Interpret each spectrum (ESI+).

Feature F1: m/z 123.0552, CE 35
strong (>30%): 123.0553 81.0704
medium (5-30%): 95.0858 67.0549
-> The ion is C6H7N2O+. This scan alone may not settle the call. The spectrum may be mixed. Elutes at 972 s.

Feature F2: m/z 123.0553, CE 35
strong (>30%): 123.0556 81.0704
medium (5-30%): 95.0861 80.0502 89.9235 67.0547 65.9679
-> The ion is C6H7N2O+. The spectrum may be mixed. Elutes at 948 s.

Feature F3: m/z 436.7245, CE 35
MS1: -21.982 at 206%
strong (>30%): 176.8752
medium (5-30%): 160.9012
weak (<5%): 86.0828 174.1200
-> Reads as inorganic or metal-containing ion. Elutes at 962 s.

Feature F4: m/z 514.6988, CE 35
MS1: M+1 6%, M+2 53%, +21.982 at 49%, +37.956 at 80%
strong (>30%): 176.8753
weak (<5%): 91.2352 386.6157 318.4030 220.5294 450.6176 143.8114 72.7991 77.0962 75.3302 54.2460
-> Reads as inorganic or metal-containing ion. This scan alone may not settle the call. Elutes at 962 s.

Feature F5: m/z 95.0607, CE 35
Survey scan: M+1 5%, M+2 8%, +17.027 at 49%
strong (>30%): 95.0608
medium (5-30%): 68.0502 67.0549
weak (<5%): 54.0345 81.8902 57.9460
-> C5H7N2+; most likely C5H6N2 as [M+H]+. No structure assigned. Elutes at 987 s.
Peak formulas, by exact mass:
  54.0345 = C3H4N+ (C2H3N lost)
  68.0502 = C4H6N+ (HCN lost)
  95.0608 = C5H7N2+ (precursor)
Structure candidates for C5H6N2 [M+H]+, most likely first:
  2-methylpyrazine, Cc1cnccn1: 18%
  1-Vinylimidazole, C=Cn1ccnc1: 7%
  other: 75%

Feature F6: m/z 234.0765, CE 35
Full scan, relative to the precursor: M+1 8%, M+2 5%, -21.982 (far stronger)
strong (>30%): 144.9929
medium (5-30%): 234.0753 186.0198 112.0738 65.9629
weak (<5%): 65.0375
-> Tentative composition C7H17NNaO4S+. Elutes at 979 s.
Peak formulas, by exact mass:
  112.0738 = C4H11NNaO+
  144.9929 = C3H6NaO3S+ (C4H11NO lost)
  234.0753 = C7H17NNaO4S+ (precursor)
Structure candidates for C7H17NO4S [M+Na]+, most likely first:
  C[N+](C)(CCO)CCCS(=O)(=O)[O-]: 12%
  other: 88%

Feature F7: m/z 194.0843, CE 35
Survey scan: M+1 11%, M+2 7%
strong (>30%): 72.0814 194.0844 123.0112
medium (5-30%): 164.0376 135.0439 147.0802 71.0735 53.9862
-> Tentative composition C7H16NO3S+. Elutes at 945 s.
Peak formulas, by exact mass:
  72.0814 = C4H10N+
  123.0112 = C3H7O3S+ (C4H9N lost)
  164.0376 = C5H10NO3S+ (C2H6 lost)
  194.0844 = C7H16NO3S+ (precursor)

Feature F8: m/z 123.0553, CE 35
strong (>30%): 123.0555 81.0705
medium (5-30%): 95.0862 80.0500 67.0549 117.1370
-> The ion is C6H7N2O+. The spectrum may be mixed. Elutes at 997 s.

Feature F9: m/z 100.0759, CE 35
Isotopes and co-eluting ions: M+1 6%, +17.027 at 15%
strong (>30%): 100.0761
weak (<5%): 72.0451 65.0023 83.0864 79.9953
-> Tentative composition C5H10NO+. Elutes at 956 s.

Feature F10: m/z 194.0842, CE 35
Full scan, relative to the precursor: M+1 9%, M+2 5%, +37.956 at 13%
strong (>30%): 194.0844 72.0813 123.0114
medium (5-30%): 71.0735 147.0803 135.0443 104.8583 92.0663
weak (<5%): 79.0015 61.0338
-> Tentative composition C7H16NO3S+. Elutes at 973 s.
Peak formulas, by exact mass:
  72.0813 = C4H10N+
  123.0114 = C3H7O3S+ (C4H9N lost)
  194.0844 = C7H16NO3S+ (precursor)

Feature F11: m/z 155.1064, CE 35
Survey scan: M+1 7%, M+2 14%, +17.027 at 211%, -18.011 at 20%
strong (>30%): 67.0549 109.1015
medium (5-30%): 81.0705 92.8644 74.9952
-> C9H15O2+; most likely C9H14O2 as [M+H]+. No structure assigned. Elutes at 983 s.
Peak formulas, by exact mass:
  67.0549 = C5H7+ (C4H8O2 lost)
  81.0705 = C6H9+ (C3H6O2 lost)
  109.1015 = C8H13+ (CH2O2 lost)

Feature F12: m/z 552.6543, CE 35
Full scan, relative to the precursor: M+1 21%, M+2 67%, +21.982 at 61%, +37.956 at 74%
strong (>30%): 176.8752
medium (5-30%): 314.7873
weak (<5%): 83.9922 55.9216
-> Reads as inorganic or metal-containing ion. Elutes at 959 s.

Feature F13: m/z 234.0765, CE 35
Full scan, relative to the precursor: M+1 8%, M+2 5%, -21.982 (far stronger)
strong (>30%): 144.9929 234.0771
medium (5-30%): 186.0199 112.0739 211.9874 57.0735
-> Tentative composition C7H17NNaO4S+. Elutes at 949 s.
Peak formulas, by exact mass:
  112.0739 = C4H11NNaO+
  144.9929 = C3H6NaO3S+ (C4H11NO lost)
  234.0771 = C7H17NNaO4S+ (precursor)
Structure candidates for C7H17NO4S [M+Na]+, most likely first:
  C[N+](C)(CCO)CCCS(=O)(=O)[O-]: 12%
  other: 88%

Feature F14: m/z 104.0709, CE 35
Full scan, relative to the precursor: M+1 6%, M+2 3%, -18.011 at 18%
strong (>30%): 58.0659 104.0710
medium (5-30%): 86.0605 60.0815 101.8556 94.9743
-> C4H10NO2+; most likely C4H9NO2 as [M+H]+. No structure assigned. Elutes at 945 s.
Peak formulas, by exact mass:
  58.0659 = C3H8N+ (CH2O2 lost)
  60.0815 = C3H10N+ (CO2 lost)
  86.0605 = C4H8NO+ (H2O lost)
  104.0710 = C4H10NO2+ (precursor)
Structure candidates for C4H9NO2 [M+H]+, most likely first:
  N-Ethylglycine, CCNCC(=O)O: 26%
  N-Methyl-alanine, CNC(C)C(=O)O: 3%
  other: 71%

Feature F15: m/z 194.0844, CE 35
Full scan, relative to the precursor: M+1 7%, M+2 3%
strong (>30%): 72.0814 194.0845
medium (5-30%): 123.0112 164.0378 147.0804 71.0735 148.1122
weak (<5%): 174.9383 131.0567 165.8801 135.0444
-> Tentative composition C7H16NO3S+. Elutes at 997 s.
Peak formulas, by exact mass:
  72.0814 = C4H10N+
  123.0112 = C3H7O3S+ (C4H9N lost)
  164.0378 = C5H10NO3S+ (C2H6 lost)
  194.0845 = C7H16NO3S+ (precursor)

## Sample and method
Organism or sample type: Mus musculus
Acquired on: Thermo Q Exactive Orbitrap
Study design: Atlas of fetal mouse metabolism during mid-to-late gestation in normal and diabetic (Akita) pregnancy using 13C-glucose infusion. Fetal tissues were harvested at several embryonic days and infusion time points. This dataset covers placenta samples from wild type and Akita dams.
Run details: material: placenta; method: HILIC, polarity switching, 13C-glucose tracing; genotype: wild type; chromatography: HILIC; SeQuant ZIC-HILIC (150 x 2.1mm,5um)
Study: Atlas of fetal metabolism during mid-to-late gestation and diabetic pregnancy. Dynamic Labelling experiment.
